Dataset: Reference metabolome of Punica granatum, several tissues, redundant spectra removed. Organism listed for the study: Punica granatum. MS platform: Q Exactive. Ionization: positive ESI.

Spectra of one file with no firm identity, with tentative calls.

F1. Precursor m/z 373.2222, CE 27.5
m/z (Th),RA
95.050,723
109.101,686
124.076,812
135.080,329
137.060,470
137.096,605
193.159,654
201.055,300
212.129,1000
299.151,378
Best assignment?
Neutral losses: C6H12O6 to 193.159. Fragments with one fitting formula: 137.096 C9H13O+, 137.060 C8H9O2+, 135.080 C9H11O+, 124.076 C7H10NO+, 109.101 C8H13+. No confident formula. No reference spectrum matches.

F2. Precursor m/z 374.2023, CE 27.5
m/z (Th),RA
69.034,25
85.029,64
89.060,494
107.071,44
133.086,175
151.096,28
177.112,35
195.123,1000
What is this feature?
Tentatively OCCOCCOCCOCCOC1OC(CO)C(O)C(O)C1O or a related isomer (C14H28O10, [M+NH4]+). Class: Organooxygen compounds.
Structure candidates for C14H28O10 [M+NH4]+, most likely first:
  69% OCCOCCOCCOCCOC1OC(CO)C(O)C(O)C1O
  31% something else
Peak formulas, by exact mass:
  85.029 C4H5O2+
  89.060 C4H9O2+
  107.071 C4H11O3+
  133.086 C6H13O3+
  195.123 C8H19O5+ loss of C6H13NO5

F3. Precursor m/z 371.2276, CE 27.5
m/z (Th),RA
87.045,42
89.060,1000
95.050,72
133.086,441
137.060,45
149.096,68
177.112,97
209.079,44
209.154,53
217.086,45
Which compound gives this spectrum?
[M+H]+ of C16H34O9, probably Octaethylene glycol, OCCOCCOCCOCCOCCOCCOCCOCCO. Class: Organooxygen compounds.
Structure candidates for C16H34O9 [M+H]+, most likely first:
  88% Octaethylene glycol, OCCOCCOCCOCCOCCOCCOCCOCCO
  12% something else
Peak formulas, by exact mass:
  87.045 C4H7O2+
  89.060 C4H9O2+
  95.050 C6H7O+
  133.086 C6H13O3+
  137.060 C8H9O2+
  149.096 C10H13O+
  177.112 C8H17O4+ loss of C8H18O5
  209.154 C13H21O2+ loss of C3H14O7

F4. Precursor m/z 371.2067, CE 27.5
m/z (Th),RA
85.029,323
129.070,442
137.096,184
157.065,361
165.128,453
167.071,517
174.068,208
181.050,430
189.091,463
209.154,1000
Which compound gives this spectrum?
Ion formula probably C19H31O7+.
Peak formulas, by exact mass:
  85.029 C4H5O2+
  129.070 C10H9+
  137.096 C9H13O+
  157.065 C11H9O+
  165.128 C11H17O+
  167.071 C9H11O3+
  174.068 C11H10O2+•
  181.050 C9H9O4+ loss of C10H22O3
  189.091 C12H13O2+ loss of C7H18O5
  209.154 C13H21O2+ loss of C6H10O5

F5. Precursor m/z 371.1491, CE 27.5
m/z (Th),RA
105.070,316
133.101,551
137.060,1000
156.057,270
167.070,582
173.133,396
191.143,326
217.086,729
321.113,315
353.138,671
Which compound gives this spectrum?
[M+H-H2O]+ of C21H24O7; best candidate, uncertain: Medioresil, COc1cc(C2OCC3C(c4cc(OC)c(O)c(OC)c4)OCC23)ccc1O.
Structure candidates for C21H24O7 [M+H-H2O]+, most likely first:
  50% Medioresil, COc1cc(C2OCC3C(c4cc(OC)c(O)c(OC)c4)OCC23)ccc1O
  50% something else
Peak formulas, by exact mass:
  105.070 C8H9+
  133.101 C10H13+
  137.060 C8H9O2+
  156.057 C11H8O+•
  167.070 C9H11O3+
  173.133 C13H17+ loss of C8H6O6
  191.143 C13H19O+ loss of C8H4O5
  217.086 C13H13O3+ loss of C8H10O3
  321.113 C20H17O4+ loss of CH6O2

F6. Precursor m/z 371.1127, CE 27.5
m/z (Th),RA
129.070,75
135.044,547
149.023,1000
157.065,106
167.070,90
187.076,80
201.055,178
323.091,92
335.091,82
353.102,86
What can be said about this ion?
Tentatively OC1OCC2C(c3ccc4c(c3)OCO4)OC(c3ccc4c(c3)OCO4)C12 or a related isomer (C20H18O7, [M+H]+). Class: Furanoid lignans.
Structure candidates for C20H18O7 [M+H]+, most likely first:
  15% Sesaminone, O=C(c1ccc2c(c1)OCO2)C1COC(c2ccc3c(c2)OCO3)C1CO
  9% 4-Hydroxysesamin, OC1OC(c2ccc3c(c2)OCO3)C2COC(c3ccc4c(c3)OCO4)C12
  7% paulownin, OC12COC(c3ccc4c(c3)OCO4)C1COC2c1ccc2c(c1)OCO2
  3% OC1OCC2C(c3ccc4c(c3)OCO4)OC(c3ccc4c(c3)OCO4)C12
  3% OC1(c2ccc3c(c2)OCO3)OCC2C(c3ccc4c(c3)OCO4)OCC21 (in silico)
  63% something else
Peak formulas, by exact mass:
  129.070 C10H9+
  135.044 C8H7O2+
  149.023 C8H5O3+
  157.065 C11H9O+
  167.070 C9H11O3+
  187.076 C12H11O2+ loss of C8H8O5
  201.055 C12H9O3+ loss of C8H10O4
  323.091 C19H15O5+ loss of CH4O2
  353.102 C20H17O6+ loss of H2O

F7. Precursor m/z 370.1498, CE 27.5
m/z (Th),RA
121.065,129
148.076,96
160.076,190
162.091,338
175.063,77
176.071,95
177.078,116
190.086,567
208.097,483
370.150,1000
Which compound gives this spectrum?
Ion C17H24NO8+, likely [M+H]+ of C17H23NO8; structure open.
Peak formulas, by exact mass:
  121.065 C8H9O+
  148.076 C9H10NO+
  160.076 C10H10NO+
  162.091 C10H12NO+
  175.063 C10H9NO2+•
  176.071 C10H10NO2+ loss of C7H14O6
  177.078 C10H11NO2+•
  190.086 C11H12NO2+ loss of C6H12O6
  208.097 C11H14NO3+ loss of C6H10O5
  370.150 C17H24NO8+ precursor

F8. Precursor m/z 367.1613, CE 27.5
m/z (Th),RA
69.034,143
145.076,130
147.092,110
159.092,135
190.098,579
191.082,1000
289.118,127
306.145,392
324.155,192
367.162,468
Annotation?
Ion C16H23N4O6+, likely [M+H]+ of C16H22N4O6; structure open.
Peak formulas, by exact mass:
  69.034 C4H5O+
  145.076 C9H9N2+
  147.092 C9H11N2+
  159.092 C10H11N2+
  190.098 C10H12N3O+ loss of C6H11NO5
  191.082 C10H11N2O2+ loss of C6H12N2O4
  289.118 C15H17N2O4+ loss of CH6N2O2
  306.145 C15H20N3O4+ loss of CH3NO2
  324.155 C15H22N3O5+ loss of HNCO
  367.162 C16H23N4O6+ precursor

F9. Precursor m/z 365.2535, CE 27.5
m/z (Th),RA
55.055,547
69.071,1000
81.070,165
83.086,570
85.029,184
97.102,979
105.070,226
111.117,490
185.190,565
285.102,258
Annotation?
Ion C18H37O7+, likely [M+H]+ of C18H36O7; structure open.
Peak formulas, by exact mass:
  55.055 C4H7+
  69.071 C5H9+
  81.070 C6H9+
  83.086 C6H11+
  85.029 C4H5O2+
  97.102 C7H13+
  105.070 C8H9+
  111.117 C8H15+
  185.190 C12H25O+ loss of C6H12O6

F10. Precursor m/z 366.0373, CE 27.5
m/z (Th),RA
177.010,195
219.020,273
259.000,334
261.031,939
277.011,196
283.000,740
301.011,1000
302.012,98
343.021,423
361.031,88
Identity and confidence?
Reads as metal adduct ion.

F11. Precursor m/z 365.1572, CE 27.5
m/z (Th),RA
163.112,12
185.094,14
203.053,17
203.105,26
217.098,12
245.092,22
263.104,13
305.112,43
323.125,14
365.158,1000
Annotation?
Neutral losses: C6H10O5 to 203.105, C6H12O6 to 185.094. Fragments with one fitting formula: 163.112 C11H15O+. No confident formula. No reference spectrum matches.

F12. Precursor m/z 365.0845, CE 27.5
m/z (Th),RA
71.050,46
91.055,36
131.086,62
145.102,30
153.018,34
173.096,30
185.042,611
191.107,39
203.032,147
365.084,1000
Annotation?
Likely Caffeic acid hexoside, O=C(C=Cc1ccc(O)c(O)c1)OC1OC(CO)C(O)C(O)C1O or a close isomer (C15H18O9, [M+Na]+).
Structure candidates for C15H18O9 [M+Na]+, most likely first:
  46% Caffeic acid hexoside, O=C(C=Cc1ccc(O)c(O)c1)OC1OC(CO)C(O)C(O)C1O
  6% Caffeic acid 3-glucoside, O=C(O)C=Cc1ccc(O)c(OC2OC(CO)C(O)C(O)C2O)c1
  6% Glucocaffeic acid, O=C(O)C=Cc1ccc(OC2OC(CO)C(O)C(O)C2O)c(O)c1
  42% something else
Peak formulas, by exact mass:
  71.050 C4H7O+
  91.055 C7H7+
  131.086 C10H11+
  145.102 C11H13+
  153.018 C7H5O4+
  173.096 C12H13O+ loss of C3H5NaO8
  185.042 C6H10NaO5+ loss of C9H8O4
  191.107 C12H15O2+ loss of C3H3NaO7
  203.032 C9H8NaO4+ loss of C6H10O5
  365.084 C15H18NaO9+ precursor

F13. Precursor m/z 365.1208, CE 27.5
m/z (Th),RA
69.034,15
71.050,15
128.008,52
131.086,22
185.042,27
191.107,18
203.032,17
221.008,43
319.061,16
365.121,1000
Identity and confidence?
Fragments with one fitting formula: 131.086 C10H11+. No confident formula. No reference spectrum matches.

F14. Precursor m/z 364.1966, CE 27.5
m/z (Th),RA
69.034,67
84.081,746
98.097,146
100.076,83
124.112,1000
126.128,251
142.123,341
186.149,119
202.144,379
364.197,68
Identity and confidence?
Ion formula probably C16H30NO8+.
Peak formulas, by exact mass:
  69.034 C4H5O+
  84.081 C5H10N+
  98.097 C6H12N+
  100.076 C5H10NO+
  124.112 C8H14N+
  126.128 C8H16N+
  142.123 C8H16NO+
  186.149 C10H20NO2+ loss of C6H10O6
  202.144 C10H20NO3+ loss of C6H10O5
  364.197 C16H30NO8+ precursor

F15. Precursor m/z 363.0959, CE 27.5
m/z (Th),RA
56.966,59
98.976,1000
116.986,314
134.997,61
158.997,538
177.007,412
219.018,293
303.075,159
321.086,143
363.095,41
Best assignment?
Reads as calcium adduct ion (CaC13H23O9+).
